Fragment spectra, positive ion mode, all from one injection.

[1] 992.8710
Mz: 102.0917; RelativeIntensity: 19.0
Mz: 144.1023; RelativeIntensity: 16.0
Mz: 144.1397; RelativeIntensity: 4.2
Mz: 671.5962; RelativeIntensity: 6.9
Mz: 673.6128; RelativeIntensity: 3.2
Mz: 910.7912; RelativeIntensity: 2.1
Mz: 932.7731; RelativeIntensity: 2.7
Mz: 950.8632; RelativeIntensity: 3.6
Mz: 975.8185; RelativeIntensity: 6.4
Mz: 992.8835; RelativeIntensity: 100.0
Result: By mass alone: 144.1023 C7H14NO2+, 102.0917 C5H12NO+. No confident formula. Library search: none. Elutes at 659 s.

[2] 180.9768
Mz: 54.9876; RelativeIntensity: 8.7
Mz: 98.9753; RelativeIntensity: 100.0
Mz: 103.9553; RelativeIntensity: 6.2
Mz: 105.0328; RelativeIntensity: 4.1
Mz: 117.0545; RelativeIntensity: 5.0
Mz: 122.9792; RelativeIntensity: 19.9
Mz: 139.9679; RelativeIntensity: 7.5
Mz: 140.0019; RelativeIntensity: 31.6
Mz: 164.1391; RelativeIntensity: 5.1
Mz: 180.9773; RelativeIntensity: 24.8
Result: Reads as inorganic or metal-containing ion. Elutes at 693 s.

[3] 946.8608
Mz: 367.3371; RelativeIntensity: 1.0
Mz: 369.3497; RelativeIntensity: 5.9; label: C27H45+
Mz: 623.5789; RelativeIntensity: 2.1
Mz: 647.5795; RelativeIntensity: 18.9
Mz: 649.5913; RelativeIntensity: 46.2; label: C45H77O2+
Mz: 946.8550; RelativeIntensity: 100.0; label: C63H112NO4+ (precursor)
Result: Ion formula probably C63H112NO4+. Elutes at 703 s.
Possible structures for C63H108O4 [M+NH4]+ (probability): CCCCCC=CCC=CCCCCCCCC(=O)OC(CC=CCCCCCCCC(=O)OC1CCC2(C)C(=CCC3C2CCC2(C)C(C(C)CCCC(C)C)CCC32)C1)CCCCCC (in silico), p=0.20 | something else, p=0.80

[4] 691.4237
Mz: 301.1413; RelativeIntensity: 32.1; label: C16H22NaO4+
Mz: 369.3519; RelativeIntensity: 2.2
Mz: 370.3558; RelativeIntensity: 2.9
Mz: 413.2673; RelativeIntensity: 100.0
Mz: 691.4188; RelativeIntensity: 37.8; label: C40H60NaO8+ (precursor)
Result: Ion formula probably C40H60NaO8+. Elutes at 734 s.

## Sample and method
This injection: run type: pooled QC
Project: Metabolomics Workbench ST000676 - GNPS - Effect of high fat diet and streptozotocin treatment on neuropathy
